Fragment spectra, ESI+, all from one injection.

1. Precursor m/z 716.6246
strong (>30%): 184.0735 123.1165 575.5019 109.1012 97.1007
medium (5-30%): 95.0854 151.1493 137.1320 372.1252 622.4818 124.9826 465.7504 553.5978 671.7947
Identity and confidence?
Fragments with one fitting formula: 137.1320 C10H17+, 123.1165 C9H15+, 109.1012 C8H13+, 97.1007 C7H13+, 95.0854 C7H11+. RT = 4296 s

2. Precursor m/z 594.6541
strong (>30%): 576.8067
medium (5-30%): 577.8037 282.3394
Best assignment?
Tentative composition C40H84NO+. RT = 4300 s

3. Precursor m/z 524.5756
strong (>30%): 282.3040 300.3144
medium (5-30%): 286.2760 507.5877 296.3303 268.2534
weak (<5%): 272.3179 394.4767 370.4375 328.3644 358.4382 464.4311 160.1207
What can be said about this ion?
Composition C35H74NO+; not identified further. A better scan would help confirm this. Much of the strong signal is not assigned to this ion. RT = 4315 s

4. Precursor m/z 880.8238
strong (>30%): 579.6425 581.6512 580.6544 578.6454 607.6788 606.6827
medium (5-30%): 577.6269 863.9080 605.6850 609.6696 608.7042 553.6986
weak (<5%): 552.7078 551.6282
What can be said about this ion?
Tentative composition C55H108NO6+. The selected precursor is its M+2 isotope peak. RT = 4320 s

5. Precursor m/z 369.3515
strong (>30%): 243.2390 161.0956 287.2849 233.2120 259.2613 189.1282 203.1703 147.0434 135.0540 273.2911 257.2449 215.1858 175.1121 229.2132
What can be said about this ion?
Composition C27H45+; not identified further. A better scan would help confirm this. Much of the strong signal is not assigned to this ion. RT = 4327 s

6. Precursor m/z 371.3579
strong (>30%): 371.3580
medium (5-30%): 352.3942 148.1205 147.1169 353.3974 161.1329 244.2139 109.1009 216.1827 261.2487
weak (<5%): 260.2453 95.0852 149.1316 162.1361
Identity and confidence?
Tentative composition C27H45+. The selected precursor is its M+2 isotope peak. RT = 4331 s

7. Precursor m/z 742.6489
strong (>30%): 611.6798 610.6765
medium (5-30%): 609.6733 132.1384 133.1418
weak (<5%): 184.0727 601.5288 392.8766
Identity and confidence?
Tentative composition C51H84NO2+. A better scan would help confirm this. Much of the strong signal is not assigned to this ion. RT = 4338 s

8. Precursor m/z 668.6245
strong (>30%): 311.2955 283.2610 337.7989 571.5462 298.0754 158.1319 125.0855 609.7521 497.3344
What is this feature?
Tentative composition C45H80NO2+. The selected precursor is its M+2 isotope peak. RT = 4350 s

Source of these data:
Source: Homo sapiens
Instrument: LTQ Orbitrap Velos
Study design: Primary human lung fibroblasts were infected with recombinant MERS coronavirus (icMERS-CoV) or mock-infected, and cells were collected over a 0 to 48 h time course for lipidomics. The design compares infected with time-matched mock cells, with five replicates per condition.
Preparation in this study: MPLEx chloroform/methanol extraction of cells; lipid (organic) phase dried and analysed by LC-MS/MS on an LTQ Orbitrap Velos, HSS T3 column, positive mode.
Time: 24 h
Treatment: mock infection (no virus)
Method: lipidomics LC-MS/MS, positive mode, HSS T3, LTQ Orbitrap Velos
Material: primary lung fibroblasts
Study: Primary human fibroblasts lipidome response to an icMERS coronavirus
